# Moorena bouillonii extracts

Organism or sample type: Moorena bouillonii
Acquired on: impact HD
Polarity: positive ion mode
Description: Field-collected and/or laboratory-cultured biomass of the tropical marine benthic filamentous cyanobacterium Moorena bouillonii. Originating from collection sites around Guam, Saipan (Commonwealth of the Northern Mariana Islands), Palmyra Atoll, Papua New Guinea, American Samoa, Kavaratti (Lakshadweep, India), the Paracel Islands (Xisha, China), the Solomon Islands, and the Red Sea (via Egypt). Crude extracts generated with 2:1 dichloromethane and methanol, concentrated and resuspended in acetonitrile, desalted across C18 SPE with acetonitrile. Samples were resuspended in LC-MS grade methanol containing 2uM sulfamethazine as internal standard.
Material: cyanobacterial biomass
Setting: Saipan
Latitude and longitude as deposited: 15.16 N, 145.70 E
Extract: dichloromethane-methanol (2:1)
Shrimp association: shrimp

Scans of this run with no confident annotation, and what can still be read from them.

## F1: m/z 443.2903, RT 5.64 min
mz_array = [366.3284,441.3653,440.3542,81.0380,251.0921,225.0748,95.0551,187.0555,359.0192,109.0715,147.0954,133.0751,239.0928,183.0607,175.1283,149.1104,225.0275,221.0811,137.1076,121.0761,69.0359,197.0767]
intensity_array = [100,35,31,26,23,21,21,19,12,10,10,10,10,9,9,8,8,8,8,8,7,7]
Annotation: Low-mass fragments fit 137.1076 C8H13N2+, 121.0761 C7H9N2+.

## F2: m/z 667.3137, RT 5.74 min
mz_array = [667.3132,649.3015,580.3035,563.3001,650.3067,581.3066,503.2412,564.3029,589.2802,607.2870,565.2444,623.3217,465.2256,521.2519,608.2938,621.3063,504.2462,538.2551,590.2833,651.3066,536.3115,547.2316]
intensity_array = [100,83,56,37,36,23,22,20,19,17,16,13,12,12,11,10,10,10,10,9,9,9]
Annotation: Ion formula probably C38H43N4O7+.

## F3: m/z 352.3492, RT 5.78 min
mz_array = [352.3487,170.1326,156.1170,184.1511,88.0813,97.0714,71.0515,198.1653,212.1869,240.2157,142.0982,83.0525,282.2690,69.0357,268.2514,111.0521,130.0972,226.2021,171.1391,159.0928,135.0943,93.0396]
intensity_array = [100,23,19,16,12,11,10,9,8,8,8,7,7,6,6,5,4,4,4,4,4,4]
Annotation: Low-mass fragments fit 130.0972 C5H12N3O+.
